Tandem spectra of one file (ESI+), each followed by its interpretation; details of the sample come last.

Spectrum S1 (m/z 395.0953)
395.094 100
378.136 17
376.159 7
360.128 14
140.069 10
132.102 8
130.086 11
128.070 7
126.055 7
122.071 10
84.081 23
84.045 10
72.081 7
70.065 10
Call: Low-mass fragments fit 84.081 C5H10N+, 84.045 C4H6NO+, 72.081 C4H10N+, 70.065 C4H8N+. Formula: undetermined. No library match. It comes off at 18 s.

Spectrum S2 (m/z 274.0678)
274.066 52 C9H17KNO6+ (precursor)
256.131 18
213.124 20
183.113 43
175.119 18
159.028 22
130.086 33 C6H12NO2+
116.071 25 C5H10NO2+
114.066 30
90.977 37
84.081 100 C5H10N+
84.044 21 C4H6NO+
72.081 36 C4H10N+
70.065 57 C4H8N+
Call: Best ion formula, uncertain: C9H17KNO6+. This ion alone may not settle the call. It comes off at 18 s.

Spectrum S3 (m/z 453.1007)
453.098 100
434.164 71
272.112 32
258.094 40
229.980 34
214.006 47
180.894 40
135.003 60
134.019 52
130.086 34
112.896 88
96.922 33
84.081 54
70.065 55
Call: Low-mass fragments fit 84.081 C5H10N+, 70.065 C4H8N+. Formula: undetermined. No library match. It comes off at 17 s.

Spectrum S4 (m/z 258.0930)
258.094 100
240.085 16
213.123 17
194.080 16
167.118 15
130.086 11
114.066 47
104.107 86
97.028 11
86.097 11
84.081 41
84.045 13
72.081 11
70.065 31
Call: Low-mass fragments fit 104.107 C5H14NO+, 86.097 C5H12N+, 84.081 C5H10N+, 84.045 C4H6NO+. Formula: undetermined. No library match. It comes off at 20 s.

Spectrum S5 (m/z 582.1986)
582.200 100 C21H37NNaO16+ (precursor)
380.124 6
379.121 47 C13H24NaO11+
148.060 21 C5H10NO4+
147.113 13
138.055 6 C7H8NO2+
130.086 14 C6H12NO2+
127.039 6 C6H7O3+
126.055 16 C6H8NO2+
85.029 7 C4H5O2+
84.081 23 C5H10N+
84.044 15 C4H6NO+
81.034 6 C5H5O+
70.065 7 C4H8N+
Call: Likely formula C21H37NO16 ([M+Na]+, ion C21H37NNaO16+). Likely class: Organooxygen compounds. It comes off at 19 s.
Chance of each structure for C21H37NO16 [M+Na]+: COC1C(CO)OC(OCC2OC(O)C(O)C(O)C2O)C(OC2OC(CO)C(O)C(O)C2NC(C)=O)C1O 4%; COC1OC(COC2OC(COC3OC(CO)C(O)C(O)C3NC(C)=O)C(O)C(O)C2O)C(O)C(O)C1O 3%; COC1OC(COC2OC(CO)C(O)C(O)C2OC2OC(CO)C(O)C(O)C2NC(C)=O)C(O)C(O)C1O 3%; something else 90%

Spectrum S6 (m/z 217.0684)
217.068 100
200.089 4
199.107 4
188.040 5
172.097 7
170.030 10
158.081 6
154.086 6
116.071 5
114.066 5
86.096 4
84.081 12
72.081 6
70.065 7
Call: Low-mass fragments fit 70.065 C4H8N+. Formula: undetermined. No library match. It comes off at 17 s.

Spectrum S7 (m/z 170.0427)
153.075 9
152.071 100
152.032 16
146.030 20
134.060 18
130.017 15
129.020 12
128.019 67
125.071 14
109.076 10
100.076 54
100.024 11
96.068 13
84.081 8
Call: Best ion formula, uncertain: C5H9NNaO4+. A better scan would help confirm this. Some main peaks are unassigned, so the spectrum may be mixed. It comes off at 16 s.

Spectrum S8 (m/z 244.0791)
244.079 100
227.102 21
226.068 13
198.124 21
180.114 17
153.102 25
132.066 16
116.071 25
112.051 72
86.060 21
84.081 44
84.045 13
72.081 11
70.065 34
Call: The ion is C8H15NNaO6+. A better scan would help confirm this. It comes off at 19 s.

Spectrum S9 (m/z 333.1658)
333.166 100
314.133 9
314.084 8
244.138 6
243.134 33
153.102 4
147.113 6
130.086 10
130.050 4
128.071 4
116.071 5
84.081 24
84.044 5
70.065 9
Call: Neutral losses: C6H12O6 to 153.102, C8H13NO5 to 130.086. Ranked ion formulas (unconfirmed): C14H25N2O7+ (score 0.69, explains 77%); C15H21N6O3+ (score 0.10, explains 80%). If C14H25N2O7+: main product ions: 243.134 C11H19N2O4+, 153.102 C8H13N2O+, 147.113 C6H15N2O2+, 130.086 C6H12NO2+, 130.050 C5H8NO3+, 128.071 C6H10NO2+, 116.071 C5H10NO2+, 84.081 C5H10N+, 84.044 C4H6NO+, 70.065 C4H8N+. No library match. It comes off at 18 s.

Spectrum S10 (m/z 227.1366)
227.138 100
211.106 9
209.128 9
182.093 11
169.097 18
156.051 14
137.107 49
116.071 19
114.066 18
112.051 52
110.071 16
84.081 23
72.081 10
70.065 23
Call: Low-mass fragments fit 116.071 C5H10NO2+, 84.081 C5H10N+, 72.081 C4H10N+, 70.065 C4H8N+. Formula: undetermined. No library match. It comes off at 19 s.

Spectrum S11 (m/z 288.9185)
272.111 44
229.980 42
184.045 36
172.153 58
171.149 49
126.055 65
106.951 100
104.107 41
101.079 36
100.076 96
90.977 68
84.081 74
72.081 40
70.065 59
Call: Likely inorganic or metal-containing ion. A better scan would help confirm this. It comes off at 17 s.

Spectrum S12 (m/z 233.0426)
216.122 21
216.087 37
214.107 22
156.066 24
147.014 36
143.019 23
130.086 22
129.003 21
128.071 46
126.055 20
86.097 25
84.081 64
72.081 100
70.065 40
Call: Low-mass fragments fit 84.081 C5H10N+, 72.081 C4H10N+, 70.065 C4H8N+. Formula: undetermined. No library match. It comes off at 18 s.

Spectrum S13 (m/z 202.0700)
202.071 100 C8H12NO5+ (precursor)
156.065 54 C7H10NO3+ (loss of CH2O2)
142.086 38
130.086 15 C6H12NO2+ (loss of C2O3)
129.102 15
128.071 31 C6H10NO2+ (loss of C2H2O3)
116.071 17
114.066 73
102.055 19 C4H8NO2+
100.076 21 C5H10NO+
86.096 13 C5H12N+
84.081 34 C5H10N+
72.081 13 C4H10N+
70.065 13 C4H8N+
Call: Likely formula C8H11NO5 ([M+H]+, ion C8H12NO5+). Likely class: Carboxylic acids and derivatives. It comes off at 20 s.

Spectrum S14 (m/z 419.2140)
419.214 100 C17H31N4O8+ (precursor)
401.203 4 C17H29N4O7+ (loss of H2O)
401.119 4
375.224 6 C16H31N4O6+ (loss of CO2)
357.213 13 C16H29N4O5+ (loss of CH2O3)
331.198 4 C14H27N4O5+ (loss of C3H4O3)
313.194 4
312.191 21 C15H26N3O4+
253.155 9 C13H21N2O3+
118.086 15 C5H12NO2+
117.102 64 C5H13N2O+
100.076 28 C5H10NO+
84.081 4 C5H10N+
58.066 4 C3H8N+
Call: Best ion formula, uncertain: C17H31N4O8+. It comes off at 20 s.

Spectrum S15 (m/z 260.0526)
260.053 100 C8H15KNO6+ (precursor)
147.113 15
132.066 24 C5H10NO3+
130.086 37 C6H12NO2+
129.102 22
122.924 17
116.071 14
114.066 48
104.107 20 C5H14NO+
86.096 51 C5H12N+
84.081 84 C5H10N+
84.045 15 C4H6NO+
72.081 21 C4H10N+
70.065 35 C4H8N+
Call: Tentatively N-acetylglucosamine, CC(=O)NC1C(O)OC(CO)C(O)C1O or a related isomer (C8H15NO6, [M+K]+). This ion alone may not settle the call. It comes off at 18 s.

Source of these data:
Organism or sample type: Mus musculus
Acquired on: Q Exactive
Study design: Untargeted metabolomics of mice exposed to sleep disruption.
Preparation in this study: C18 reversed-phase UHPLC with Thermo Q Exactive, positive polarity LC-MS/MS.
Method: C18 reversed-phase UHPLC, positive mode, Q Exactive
Strain: C57BL/6N
Treatment: sleep disruption (group not specified)
Study: ONR MouseStudy
Tags: Sleep disruption
